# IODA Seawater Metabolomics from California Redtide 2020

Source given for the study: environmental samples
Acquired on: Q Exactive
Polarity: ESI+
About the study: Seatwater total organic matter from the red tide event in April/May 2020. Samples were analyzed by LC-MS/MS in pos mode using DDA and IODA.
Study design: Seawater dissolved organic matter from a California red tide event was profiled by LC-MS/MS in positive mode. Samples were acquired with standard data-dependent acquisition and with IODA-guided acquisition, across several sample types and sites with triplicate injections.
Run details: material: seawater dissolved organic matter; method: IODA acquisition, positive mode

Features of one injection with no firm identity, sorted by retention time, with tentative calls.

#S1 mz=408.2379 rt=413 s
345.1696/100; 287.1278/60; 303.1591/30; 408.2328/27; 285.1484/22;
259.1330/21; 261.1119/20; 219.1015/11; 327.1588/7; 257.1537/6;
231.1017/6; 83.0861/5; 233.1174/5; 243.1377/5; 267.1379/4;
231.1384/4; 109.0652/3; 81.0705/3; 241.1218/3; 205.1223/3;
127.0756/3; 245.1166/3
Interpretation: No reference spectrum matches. Tentative formulas, best first: C22H34NO6+ (score 0.49, explains 76%).

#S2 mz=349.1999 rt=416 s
349.1997/100 (C20H29O5+ precursor); 331.1906/60 (C20H27O4+ loss of H2O); 207.1011/47 (C12H15O3+); 331.1539/28; 161.0962/27 (C11H13O+);
107.0859/24 (C8H11+); 313.1797/23 (C20H25O3+ loss of 2 H2O); 93.0701/23 (C7H9+); 157.1012/22 (C12H13+); 285.1494/21 (C18H21O3+ loss of C2H8O2);
125.0964/20 (C8H13O+); 173.0956/19 (C12H13O+); 105.0703/19 (C8H9+); 145.1015/18 (C11H13+); 109.0654/18 (C7H9O+);
149.0962/18 (C10H13O+); 123.0809/17 (C8H11O+); 303.1590/17 (C18H23O4+ loss of C2H6O); 81.0706/17 (C6H9+); 119.0856/17 (C9H11+);
295.1671/16; 121.0649/16 (C8H9O+)
Interpretation: Ion formula probably C20H29O5+.

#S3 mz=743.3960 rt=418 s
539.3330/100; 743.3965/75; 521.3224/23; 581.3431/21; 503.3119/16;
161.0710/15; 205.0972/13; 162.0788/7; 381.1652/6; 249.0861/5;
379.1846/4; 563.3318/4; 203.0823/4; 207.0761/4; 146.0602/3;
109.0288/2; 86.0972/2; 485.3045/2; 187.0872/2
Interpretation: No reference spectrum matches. Tentative formulas, best first: C36H59N2O14+ (score 0.30, explains 91%). Precursor loses C6H10O5 to 581.3431.

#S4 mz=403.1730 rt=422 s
403.1728/100 (C20H28NaO7+ precursor); 359.1836/11 (C19H28NaO5+ loss of CO2); 385.1583/9; 283.0968/7 (C17H15O4+); 93.0706/5 (C7H9+);
105.0704/5 (C8H9+); 385.2021/5; 81.0707/4 (C6H9+); 135.0807/4 (C9H11O+); 123.0808/4 (C8H11O+);
95.0494/4 (C6H7O+); 119.0860/4 (C9H11+); 151.0760/4 (C9H11O2+); 341.1732/4 (C19H26NaO4+ loss of CH2O3); 131.0859/4 (C10H11+);
79.0549/4 (C6H7+); 147.0805/4 (C10H11O+); 95.0862/4 (C7H11+); 145.1016/3 (C11H13+); 109.0654/3 (C7H9O+);
91.0549/3 (C7H7+); 133.1013/3 (C10H13+)
Interpretation: Ion formula probably C20H28NaO7+.

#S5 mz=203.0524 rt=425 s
203.0526/100 (C12H11OS+ precursor); 186.0499/44 (C12H10S+•); 125.0058/28 (C6H5OS+ loss of C6H6); 147.0805/10; 109.0111/5 (C6H5S+ loss of C6H6O);
185.0427/5 (C12H9S+ loss of H2O); 125.0964/5; 97.1017/4; 157.1016/4; 97.0113/4 (C5H5S+);
107.0860/3; 119.0856/3; 161.0962/3; 143.0858/3 (C11H11+ loss of COS); 175.1115/3;
185.0971/3; 185.1325/2; 95.0495/2 (C6H7O+); 93.0702/2; 79.0550/2;
175.0753/2; 133.1011/1
Interpretation: [M+H]+ of C12H10OS; a weak lead is Diphenylsulfoxide, [O-][S+](c1ccccc1)c1ccccc1 or something close to it.
Candidates for C12H10OS [M+H]+, with the chance of each: Diphenylsulfoxide, [O-][S+](c1ccccc1)c1ccccc1: 0.40; C=[S+]([O-])(C1=C=CC=C1)c1ccccc1 (in silico): 0.03; other: 0.57

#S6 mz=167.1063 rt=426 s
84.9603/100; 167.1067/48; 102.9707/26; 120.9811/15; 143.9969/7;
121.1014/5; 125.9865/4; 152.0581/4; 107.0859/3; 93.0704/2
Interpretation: Ion formula probably C10H15O2+. Much of the strong signal is not assigned to this ion.

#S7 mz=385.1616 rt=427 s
385.1622/100 (C20H26NaO6+ precursor); 302.1125/56 (C15H19NaO5+•); 173.0575/17 (C9H10NaO2+); 274.1177/14 (C14H19NaO4+•); 301.1027/1;
109.0649/1
Interpretation: Ion formula probably C20H26NaO6+.

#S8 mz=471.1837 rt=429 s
471.1841/100 (C20H32NaO11+ precursor); 281.0995/38 (C12H18NaO6+); 195.0628/24 (C8H12NaO4+); 299.1101/24 (C12H20NaO7+); 213.0732/16 (C8H14NaO5+);
385.1470/15 (C16H26NaO9+ loss of C4H6O2); 367.1361/15 (C16H24NaO8+); 433.2191/3; 93.0705/2 (C7H9+); 435.2393/2;
81.0703/2 (C6H9+); 105.0702/2 (C8H9+); 121.0651/2 (C8H9O+); 107.0858/2 (C8H11+); 439.1719/2;
79.0550/2 (C6H7+); 109.0650/2 (C7H9O+); 127.0365/2 (C4H8NaO3+); 145.1011/2 (C11H13+); 95.0858/2 (C7H11+);
435.1884/1; 121.1016/1
Interpretation: [M+Na]+ of C20H32O11, probably CC(O)CC(=O)OC(C)CC(=O)OC(C)CC(=O)OC(C)CC(=O)OC(C)CC(=O)O. Likely class: Carboxylic acids and derivatives.
Candidates for C20H32O11 [M+Na]+, with the chance of each: CC(O)CC(=O)OC(C)CC(=O)OC(C)CC(=O)OC(C)CC(=O)OC(C)CC(=O)O: 0.76; other: 0.24

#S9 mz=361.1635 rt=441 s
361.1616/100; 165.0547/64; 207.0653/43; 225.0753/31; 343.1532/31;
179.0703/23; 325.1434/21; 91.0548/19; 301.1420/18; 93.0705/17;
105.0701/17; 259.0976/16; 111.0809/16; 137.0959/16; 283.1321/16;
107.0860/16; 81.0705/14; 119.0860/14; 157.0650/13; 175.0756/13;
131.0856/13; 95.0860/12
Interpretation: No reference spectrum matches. Tentative formulas, best first: C20H25O6+ (score 0.90, explains 91%). If right, neutral C20H24O6, [M+H]+. Assuming C20H25O6+: peaks explained: 343.1532 C20H23O5+, 325.1434 C20H21O4+, 259.0976 C15H15O4+, 225.0753 C11H13O5+, 207.0653 C11H11O4+, 179.0703 C10H11O3+, 175.0756 C11H11O2+, 165.0547 C9H9O3+, 157.0650 C11H9O+, 137.0959 C9H13O+, 131.0856 C10H11+, 119.0860 C9H11+, 111.0809 C7H11O+, 107.0860 C8H11+, 105.0701 C8H9+, 95.0860 C7H11+, 93.0705 C7H9+, 91.0548 C7H7+, 81.0705 C6H9+. Precursor loses H2O to 343.1532, 2 H2O to 325.1434, C2H4O2 to 301.1420.

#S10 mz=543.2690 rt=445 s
507.2928/100 (C26H44NaO8+ loss of HCl); 543.2698/78 (C26H45ClNaO8+ precursor); 283.1151/18 (C12H20NaO6+); 489.2815/5; 275.1622/4;
255.1205/3; 445.2934/3; 265.1036/2
Interpretation: Ion formula probably C26H45ClNaO8+.

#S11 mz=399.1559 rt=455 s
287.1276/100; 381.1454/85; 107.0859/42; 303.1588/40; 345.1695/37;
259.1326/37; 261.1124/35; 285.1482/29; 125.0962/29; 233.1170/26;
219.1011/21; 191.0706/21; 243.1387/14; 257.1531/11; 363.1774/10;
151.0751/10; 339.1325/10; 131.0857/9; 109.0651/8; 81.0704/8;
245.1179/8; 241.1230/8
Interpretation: Probably not a sample metabolite as such: calcium adduct ion, CaC17H29NO7+.

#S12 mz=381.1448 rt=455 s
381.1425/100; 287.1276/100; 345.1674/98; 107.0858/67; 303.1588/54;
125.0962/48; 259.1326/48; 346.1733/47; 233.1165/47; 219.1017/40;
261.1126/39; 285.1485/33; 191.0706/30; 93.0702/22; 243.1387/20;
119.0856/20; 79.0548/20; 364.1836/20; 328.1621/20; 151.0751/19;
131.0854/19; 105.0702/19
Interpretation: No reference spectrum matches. Formula: undetermined. Fragments with one fitting formula: 131.0854 C10H11+, 125.0962 C8H13O+, 119.0856 C9H11+, 107.0858 C8H11+, 105.0702 C8H9+, 93.0702 C7H9+, 79.0548 C6H7+.

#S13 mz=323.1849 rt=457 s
323.1829/100 (C18H27O5+ precursor); 305.1736/55; 191.0706/46 (C11H11O3+); 248.1409/43 (C15H20O3+•); 109.0652/40 (C7H9O+);
81.0705/34 (C6H9+); 95.0497/33 (C6H7O+); 287.1631/32; 305.2108/30; 159.1163/29 (C12H15+);
107.0859/29 (C8H11+); 151.1118/29 (C10H15O+); 121.0650/27 (C8H9O+); 109.1015/26 (C8H13+); 291.1933/26;
123.0808/26 (C8H11O+); 119.0861/25 (C9H11+); 145.1007/25 (C11H13+); 93.0703/25 (C7H9+); 287.1250/25;
221.1546/25 (C14H21O2+); 171.1157/25
Interpretation: Ion C18H27O5+, likely [M+H]+ of C18H26O5; structure open.

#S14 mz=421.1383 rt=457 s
385.1620/100 (C20H26NaO6+ loss of HCl); 421.1385/97 (C20H27ClNaO6+ precursor); 302.1124/24 (C15H19NaO5+•); 343.1515/20 (C18H24NaO5+ loss of C2H3ClO); 173.0573/5 (C9H10NaO2+);
274.1174/4
Interpretation: Ion C20H27ClNaO6+, likely [M+Na]+ of C20H27ClO6; structure open.
Candidates for C20H27ClO6 [M+Na]+, with the chance of each: CC(C)C1(O)C(Cl)C2OC23C2(C)CCC4=C(COC4=O)C2CCC3(O)C1O: 0.20; CC(C)C1C(Cl)C2OC23C2(C)CC(O)C4C(=O)OCC4C2CC2OC23C1O: 0.17; CC(C)C1C(Cl)C2OC23C2(C)CC(O)C4=C(COC4=O)C2CCC3(O)C1O: 0.10; C=C1CCC(O)C2(C)C=CC(=O)C(C)C2C(O)C2(O)C(C)C(=O)OC2C1Cl: 0.06; other: 0.47

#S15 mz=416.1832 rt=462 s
381.1462/100 (C20H26ClO5+ loss of H2O + NH3); 287.1277/44 (C17H19O4+); 345.1694/29 (C17H28ClNO4+•); 303.1591/17 (C18H23O4+); 259.1330/15;
285.1487/15 (C18H21O3+); 107.0859/14 (C8H11+); 261.1123/12; 125.0964/11 (C8H13O+); 233.1168/9 (C14H17O3+);
327.1593/7; 219.1014/6 (C13H15O3+); 191.0701/6 (C11H11O3+); 257.1533/5 (C17H21O2+); 243.1379/4;
267.1380/4; 363.1354/4; 123.0807/4; 231.1396/4; 299.1658/4;
173.0954/3; 339.1339/3
Interpretation: Ion formula probably C20H31ClNO6+. This ion alone may not settle the call.

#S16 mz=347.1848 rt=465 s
347.1837/100 (C20H27O5+ precursor); 147.0571/74; 329.1746/30 (C20H25O4+ loss of H2O); 311.1645/17 (C20H23O3+ loss of 2 H2O); 301.1794/17 (C19H25O3+ loss of CH2O2);
105.0105/16; 157.1013/16 (C12H13+); 119.0857/15 (C9H11+); 283.1695/14 (C19H23O2+ loss of CH2O2 + H2O); 81.0705/14 (C6H9+);
105.0701/13 (C8H9+); 269.1540/13 (C18H21O2+ loss of C2H6O3); 107.0861/12 (C8H11+); 93.0705/11 (C7H9+); 287.1639/11 (C18H23O3+ loss of C2H4O2);
121.0648/10 (C8H9O+); 91.0546/10 (C7H7+); 135.0803/10 (C9H11O+); 133.1016/10 (C10H13+); 203.1058/10;
329.1359/10; 173.1330/10 (C13H17+)
Interpretation: The ion is C20H27O5+.

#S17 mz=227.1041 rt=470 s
227.1046/100 (C13H16NaO2+ precursor); 90.9772/41; 123.0807/9 (C8H11O+); 107.0860/9 (C8H11+); 121.1015/8 (C9H13+);
149.0960/8 (C10H13O+ loss of C3H3NaO); 95.0860/7 (C7H11+); 93.0703/7 (C7H9+); 191.1065/6 (C12H15O2+ loss of CHNa); 81.0704/6 (C6H9+);
109.1014/6 (C8H13+); 209.1535/5; 181.1226/5; 185.0985/5; 79.0548/5 (C6H7+);
97.0652/5 (C6H9O+); 145.1013/4 (C11H13+ loss of C2H3NaO2); 133.1015/4 (C10H13+ loss of C3H3NaO2); 169.0853/4; 135.0806/4 (C9H11O+ loss of C4H5NaO);
151.1114/4 (C10H15O+ loss of C3HNaO); 158.9641/4
Interpretation: The ion is C13H16NaO2+. This ion alone may not settle the call.

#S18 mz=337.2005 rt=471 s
337.2002/100 (C19H29O5+ precursor); 319.2263/94; 235.1327/91 (C14H19O3+); 151.0753/41 (C9H11O2+); 97.0289/31 (C5H5O2+);
207.1379/19 (C13H19O2+); 189.1273/14 (C13H17O+); 123.0805/11 (C8H11O+); 305.1741/11 (C18H25O4+ loss of CH4O); 175.1122/9 (C12H15O+);
133.1011/7 (C10H13+); 319.1917/7 (C19H27O4+ loss of H2O); 109.1017/6 (C8H13+); 165.0900/6; 109.0652/6 (C7H9O+);
95.0858/6 (C7H11+); 217.1225/6 (C14H17O2+); 121.1010/6 (C9H13+); 166.0989/6; 119.0856/6 (C9H11+);
131.0851/5 (C10H11+); 107.0857/5 (C8H11+)
Interpretation: The ion is C19H29O5+.

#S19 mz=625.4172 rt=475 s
100.1126/100 (C6H14N+); 625.4182/20 (C32H57N4O8+ precursor); 146.1176/16 (C7H16NO2+); 170.1176/14 (C9H16NO2+); 285.1808/5 (C14H25N2O4+);
210.1123/5 (C11H16NO3+); 182.1541/4 (C11H20NO+); 271.1658/4; 355.2588/2; 85.0893/2;
88.0762/2; 86.0970/2
Interpretation: Ion formula probably C32H57N4O8+.

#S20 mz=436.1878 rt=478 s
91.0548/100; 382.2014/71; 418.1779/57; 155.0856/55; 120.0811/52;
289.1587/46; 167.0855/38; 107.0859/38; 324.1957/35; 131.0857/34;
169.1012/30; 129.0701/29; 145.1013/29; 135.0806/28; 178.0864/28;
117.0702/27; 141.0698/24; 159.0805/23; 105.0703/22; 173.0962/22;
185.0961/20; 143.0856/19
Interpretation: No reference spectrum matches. Tentative formulas, best first: C23H31ClNO5+ (score 0.30, explains 100%). Precursor loses H2O to 418.1779. Fragments with one fitting formula: 169.1012 C13H13+, 155.0856 C12H11+, 145.1013 C11H13+, 143.0856 C11H11+, 141.0698 C11H9+, 135.0806 C9H11O+, 131.0857 C10H11+, 129.0701 C10H9+, 120.0811 C8H10N+, 117.0702 C9H9+, 107.0859 C8H11+, 105.0703 C8H9+, 91.0548 C7H7+. Often a marker: 120.0811 (phenylalanine immonium), 91.0548 (benzyl or tropylium); isomers are possible.

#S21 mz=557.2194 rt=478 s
557.2205/100 (C24H38NaO13+ precursor); 281.0996/39 (C12H18NaO6+); 195.0628/25 (C8H12NaO4+); 367.1362/22 (C16H24NaO8+); 299.1101/20 (C12H20NaO7+);
385.1463/12 (C16H26NaO9+); 453.1724/11 (C20H30NaO10+); 213.0732/10 (C8H14NaO5+); 471.1842/9 (C20H32NaO11+ loss of C4H6O2); 127.0371/1;
81.0705/1; 171.1029/1; 93.0704/1; 95.0863/1; 83.0491/1;
86.0969/1; 79.0548/1; 91.0549/1; 109.0656/1; 129.0701/1;
183.1172/1; 157.1009/1
Interpretation: [M+Na]+ of C24H38O13, probably CC(O)CC(=O)OC(C)CC(=O)OC(C)CC(=O)OC(C)CC(=O)OC(C)CC(=O)OC(C)CC(=O)O. Likely class: Carboxylic acids and derivatives.
Candidates for C24H38O13 [M+Na]+, with the chance of each: CC(O)CC(=O)OC(C)CC(=O)OC(C)CC(=O)OC(C)CC(=O)OC(C)CC(=O)OC(C)CC(=O)O: 0.79; other: 0.21

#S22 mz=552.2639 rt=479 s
155.0703/100 (C8H11O3+); 87.0446/45 (C4H7O2+); 259.1174/30 (C12H19O6+); 173.0811/23 (C8H13O4+); 345.1534/13;
241.1067/12 (C12H17O5+); 277.1279/12 (C12H21O7+); 191.0918/11 (C8H15O5+); 105.0550/9 (C4H9O3+); 363.1646/6 (C16H27O9+);
105.0702/3; 95.0861/2; 449.1985/2; 431.1927/2; 119.0858/2;
163.1122/2; 104.1070/2
Interpretation: [M+NH4]+ of C24H38O13, probably CC(O)CC(=O)OC(C)CC(=O)OC(C)CC(=O)OC(C)CC(=O)OC(C)CC(=O)OC(C)CC(=O)O. Likely class: Carboxylic acids and derivatives.
Candidates for C24H38O13 [M+NH4]+, with the chance of each: CC(O)CC(=O)OC(C)CC(=O)OC(C)CC(=O)OC(C)CC(=O)OC(C)CC(=O)OC(C)CC(=O)O: 0.76; other: 0.24
